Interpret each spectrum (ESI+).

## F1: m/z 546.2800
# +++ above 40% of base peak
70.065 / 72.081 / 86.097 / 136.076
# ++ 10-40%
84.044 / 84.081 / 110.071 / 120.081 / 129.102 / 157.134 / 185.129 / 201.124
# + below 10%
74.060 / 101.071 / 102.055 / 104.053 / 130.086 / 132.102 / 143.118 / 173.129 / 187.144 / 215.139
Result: Tentative composition C23H40N5O10+. The call may need more than this one scan. (p = 0.55). Retention 2.3 min.
Annotated peaks: 70.065 C4H8N+; 72.081 C4H10N+; 74.060 C3H8NO+; 84.044 C4H6NO+; 84.081 C5H10N+; 86.097 C5H12N+; 101.071 C4H9N2O+; 102.055 C4H8NO2+; 110.071 C5H8N3+; 120.081 C8H10N+; 129.102 C6H13N2O+; 130.086 C6H12NO2+; 132.102 C6H14NO2+; 136.076 C8H10NO+; 143.118 C7H15N2O+; 157.134 C8H17N2O+; 173.129 C8H17N2O2+; 185.129 C9H17N2O2+; 187.144 C9H19N2O2+; 201.124 C9H17N2O3+; 215.139 C10H19N2O3+

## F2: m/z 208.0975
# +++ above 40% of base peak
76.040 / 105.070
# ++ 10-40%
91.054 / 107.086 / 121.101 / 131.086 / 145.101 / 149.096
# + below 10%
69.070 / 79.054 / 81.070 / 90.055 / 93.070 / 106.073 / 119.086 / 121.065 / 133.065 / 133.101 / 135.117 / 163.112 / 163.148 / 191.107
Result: Likely Phenylpropionylglycine, O=C(O)CNC(=O)CCc1ccccc1 (C11H13NO3, [M+H]+). Class: Carboxylic acids and derivatives. (p = 0.70). Retention 2.5 min.
Annotated peaks: 69.070 C5H9+; 76.040 C2H6NO2+; 79.054 C6H7+ (*c1ccccc1); 90.055 C3H8NO2+; 91.054 C7H7+ benzyl/tropylium; 93.070 C7H9+ (*Cc1ccccc1); 105.070 C8H9+ (*CCc1ccccc1); 107.086 C8H11+ (*CCc1ccccc1); 119.086 C9H11+; 121.065 C8H9O+; 131.086 C10H11+; 133.065 C9H9O+ (*C(=O)CCc1ccccc1); 133.101 C10H13+; 149.096 C10H13O+
Structure candidates for C11H13NO3 [M+H]+, most likely first: 0.70 Phenylpropionylglycine, O=C(O)CNC(=O)CCc1ccccc1; 0.30 something else

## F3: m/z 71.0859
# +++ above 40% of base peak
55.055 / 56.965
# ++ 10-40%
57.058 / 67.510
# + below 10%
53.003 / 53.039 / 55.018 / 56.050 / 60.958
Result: Composition C5H11+; not identified further. Retention 2.3 min.

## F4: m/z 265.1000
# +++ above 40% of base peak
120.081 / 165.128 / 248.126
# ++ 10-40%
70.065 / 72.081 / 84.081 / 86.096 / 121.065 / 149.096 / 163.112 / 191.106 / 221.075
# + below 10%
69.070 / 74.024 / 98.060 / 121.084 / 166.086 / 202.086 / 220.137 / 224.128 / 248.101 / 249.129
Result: By mass alone: 120.081 C8H10N+, 86.096 C5H12N+, 84.081 C5H10N+, 72.081 C4H10N+, 70.065 C4H8N+, 69.070 C5H9+. Commonly read as 120.081 (phenylalanine immonium), 86.096 (leucine or isoleucine immonium), though other structures fit. Retention 2.3 min.

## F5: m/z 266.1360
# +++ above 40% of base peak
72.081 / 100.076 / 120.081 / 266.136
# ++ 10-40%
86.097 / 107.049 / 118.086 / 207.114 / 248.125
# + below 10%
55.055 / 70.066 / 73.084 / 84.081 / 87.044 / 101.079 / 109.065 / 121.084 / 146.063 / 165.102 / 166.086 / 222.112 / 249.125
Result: Mass differences fit H2O to 248.125. By mass alone: 118.086 C5H12NO2+, 87.044 C4H7O2+, 86.097 C5H12N+, 84.081 C5H10N+, 72.081 C4H10N+, 70.066 C4H8N+, 55.055 C4H7+. Candidate ion formulas, none certain: C12H21NNaO4+ 0.19. Retention 2.5 min.

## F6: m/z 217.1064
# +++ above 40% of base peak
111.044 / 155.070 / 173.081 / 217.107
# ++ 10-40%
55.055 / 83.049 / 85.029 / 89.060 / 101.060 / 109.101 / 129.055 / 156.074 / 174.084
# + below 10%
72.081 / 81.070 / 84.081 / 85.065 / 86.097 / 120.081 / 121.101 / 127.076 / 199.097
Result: Tentatively Lactone G (AA-DEG), O=C1CCCCC(=O)OCCOCCO1 (C10H16O5, [M+H]+). (p = 0.60). Retention 2.4 min.
Annotated peaks: 55.055 C4H7+; 81.070 C6H9+; 83.049 C5H7O+; 85.029 C4H5O2+; 85.065 C5H9O+; 89.060 C4H9O2+; 101.060 C5H9O2+; 109.101 C8H13+; 111.044 C6H7O2+; 127.076 C7H11O2+; 129.055 C6H9O3+; 155.070 C8H11O3+; 173.081 C8H13O4+; 199.097 C10H15O4+; 217.107 precursor
Structure candidates for C10H16O5 [M+H]+, most likely first: 0.60 Lactone G (AA-DEG), O=C1CCCCC(=O)OCCOCCO1; 0.40 something else

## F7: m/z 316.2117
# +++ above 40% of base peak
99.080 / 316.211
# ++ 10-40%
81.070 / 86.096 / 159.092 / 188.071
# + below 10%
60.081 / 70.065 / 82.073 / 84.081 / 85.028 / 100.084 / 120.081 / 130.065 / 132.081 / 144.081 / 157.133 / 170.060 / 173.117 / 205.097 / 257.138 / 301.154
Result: Tentative composition C16H30NO5+. The call may need more than this one scan. (p = 0.61). Retention 2.4 min.
Annotated peaks: 60.081 C3H10N+; 81.070 C6H9+; 85.028 C4H5O2+; 86.096 C5H12N+; 99.080 C6H11O+; 144.081 C10H10N+; 173.117 C9H17O3+; 257.138 C13H21O5+; 316.211 precursor
Structure candidates for C16H29NO5 [M+H]+, most likely first: 0.27 COC(=O)CCC(=O)OCCN1C(C)(C)CC(O)CC1(C)C; 0.03 C=C(CC(=O)OC)OOCCN1C(C)(C)CC(O)CC1(C)C; 0.70 something else

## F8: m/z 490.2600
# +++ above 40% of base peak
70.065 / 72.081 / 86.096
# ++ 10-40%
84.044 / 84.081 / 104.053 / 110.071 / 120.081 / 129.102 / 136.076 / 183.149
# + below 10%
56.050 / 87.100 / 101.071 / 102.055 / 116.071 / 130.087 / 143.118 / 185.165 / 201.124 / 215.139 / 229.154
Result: By mass alone: 120.081 C8H10N+, 116.071 C5H10NO2+, 102.055 C4H8NO2+, 101.071 C4H9N2O+, 86.096 C5H12N+, 84.081 C5H10N+, 84.044 C4H6NO+, 72.081 C4H10N+, 70.065 C4H8N+, 56.050 C3H6N+. Commonly read as 120.081 (phenylalanine immonium), 86.096 (leucine or isoleucine immonium), 84.081 (lysine or pipecolate immonium), though other structures fit. Retention 2.3 min.

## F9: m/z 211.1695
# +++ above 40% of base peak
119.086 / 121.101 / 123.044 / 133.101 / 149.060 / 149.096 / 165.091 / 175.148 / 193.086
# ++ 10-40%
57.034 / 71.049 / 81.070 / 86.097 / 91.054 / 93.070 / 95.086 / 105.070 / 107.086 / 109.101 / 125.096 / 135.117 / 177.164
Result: Mass differences fit 2 H2O to 175.148. By mass alone: 135.117 C10H15+, 109.101 C8H13+, 107.086 C8H11+, 95.086 C7H11+, 93.070 C7H9+, 81.070 C6H9+, 57.034 C3H5O+. Retention 2.5 min.

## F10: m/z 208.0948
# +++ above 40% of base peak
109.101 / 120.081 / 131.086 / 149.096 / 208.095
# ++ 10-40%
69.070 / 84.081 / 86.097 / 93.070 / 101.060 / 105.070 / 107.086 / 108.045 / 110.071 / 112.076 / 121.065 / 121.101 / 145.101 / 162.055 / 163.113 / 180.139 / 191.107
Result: Tentative composition C11H14NO3+. A better scan would help confirm this. (p = 0.65). Retention 2.2 min.
Annotated peaks: 69.070 C5H9+; 84.081 C5H10N+; 93.070 C7H9+; 101.060 C5H9O2+; 105.070 C8H9+; 107.086 C8H11+; 108.045 C6H6NO+; 109.101 C8H13+; 112.076 C6H10NO+; 120.081 C8H10N+; 121.065 C8H9O+; 131.086 C10H11+; 149.096 C10H13O+; 162.055 C9H8NO2+; 208.095 precursor
Structure candidates for C11H13NO3 [M+H]+, most likely first: 0.40 N-acetylphenylalanine, CC(=O)NC(Cc1ccccc1)C(=O)O; 0.60 something else

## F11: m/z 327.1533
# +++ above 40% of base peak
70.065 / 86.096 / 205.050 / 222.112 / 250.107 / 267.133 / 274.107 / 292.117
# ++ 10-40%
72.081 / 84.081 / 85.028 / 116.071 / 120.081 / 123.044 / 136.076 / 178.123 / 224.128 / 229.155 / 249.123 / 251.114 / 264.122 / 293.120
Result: Mass differences fit H2O + NH3 to 292.117, C2H4O2 to 267.133. By mass alone: 120.081 C8H10N+, 116.071 C5H10NO2+, 86.096 C5H12N+, 85.028 C4H5O2+, 84.081 C5H10N+, 72.081 C4H10N+, 70.065 C4H8N+. Commonly read as 120.081 (phenylalanine immonium), 86.096 (leucine or isoleucine immonium), 84.081 (lysine or pipecolate immonium), though other structures fit. Retention 2.4 min.

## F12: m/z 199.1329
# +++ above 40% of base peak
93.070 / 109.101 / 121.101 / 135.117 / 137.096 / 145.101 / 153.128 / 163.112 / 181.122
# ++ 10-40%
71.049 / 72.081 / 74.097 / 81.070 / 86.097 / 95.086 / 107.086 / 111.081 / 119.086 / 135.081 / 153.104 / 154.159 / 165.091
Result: Mass differences fit H2O to 181.122, 2 H2O to 163.112, CH2O2 to 153.128, 3 H2O to 145.101. By mass alone: 135.117 C10H15+, 109.101 C8H13+, 107.086 C8H11+, 95.086 C7H11+, 93.070 C7H9+, 81.070 C6H9+, 74.097 C4H12N+. Retention 2.3 min.

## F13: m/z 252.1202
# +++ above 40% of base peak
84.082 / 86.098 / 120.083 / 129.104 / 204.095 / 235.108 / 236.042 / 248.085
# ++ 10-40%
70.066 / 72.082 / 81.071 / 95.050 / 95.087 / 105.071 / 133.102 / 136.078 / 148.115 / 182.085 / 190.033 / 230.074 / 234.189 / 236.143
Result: By mass alone: 95.087 C7H11+, 95.050 C6H7O+, 86.098 C5H12N+, 84.082 C5H10N+, 81.071 C6H9+, 72.082 C4H10N+, 70.066 C4H8N+. Commonly read as 86.098 (leucine or isoleucine immonium), 84.082 (lysine or pipecolate immonium), 70.066 (proline immonium), though other structures fit. Retention 2.3 min.

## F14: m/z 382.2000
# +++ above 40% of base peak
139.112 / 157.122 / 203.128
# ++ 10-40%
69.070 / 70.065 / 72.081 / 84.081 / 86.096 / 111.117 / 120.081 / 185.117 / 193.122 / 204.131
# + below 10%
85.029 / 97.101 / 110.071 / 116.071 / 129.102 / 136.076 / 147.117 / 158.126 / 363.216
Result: By mass alone: 147.117 C11H15+, 120.081 C8H10N+, 116.071 C5H10NO2+, 111.117 C8H15+, 97.101 C7H13+, 86.096 C5H12N+, 85.029 C4H5O2+, 84.081 C5H10N+, 72.081 C4H10N+, 70.065 C4H8N+, 69.070 C5H9+. Commonly read as 120.081 (phenylalanine immonium), 86.096 (leucine or isoleucine immonium), 70.065 (proline immonium), though other structures fit. Candidate ion formulas, none certain: C23H28NO4+ 0.42. Retention 2.7 min.

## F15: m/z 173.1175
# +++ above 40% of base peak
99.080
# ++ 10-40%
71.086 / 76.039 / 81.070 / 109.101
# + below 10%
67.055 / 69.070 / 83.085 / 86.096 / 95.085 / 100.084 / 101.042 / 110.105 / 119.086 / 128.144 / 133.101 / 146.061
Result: C9H17O3+; most likely C9H16O3 as [M+H]+. No structure assigned. (p = 0.73). Retention 2.5 min.
Annotated peaks: 67.055 C5H7+; 69.070 C5H9+; 71.086 C5H11+; 81.070 C6H9+; 99.080 C6H11O+; 109.101 C8H13+

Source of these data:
Organism: Mus musculus
Mass spectrometer: Q Exactive
Study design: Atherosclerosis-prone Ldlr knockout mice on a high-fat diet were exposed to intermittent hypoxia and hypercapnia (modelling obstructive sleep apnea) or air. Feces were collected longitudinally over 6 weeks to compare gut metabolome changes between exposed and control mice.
Method: RPLC positive mode Q Exactive
Medium: high-fat diet
Time: age 10 weeks
Health: obstructive sleep apnea model
Treatment: intermittent hypoxia and hypercapnia
Material: feces
Genotype: Ldlr knockout
Project: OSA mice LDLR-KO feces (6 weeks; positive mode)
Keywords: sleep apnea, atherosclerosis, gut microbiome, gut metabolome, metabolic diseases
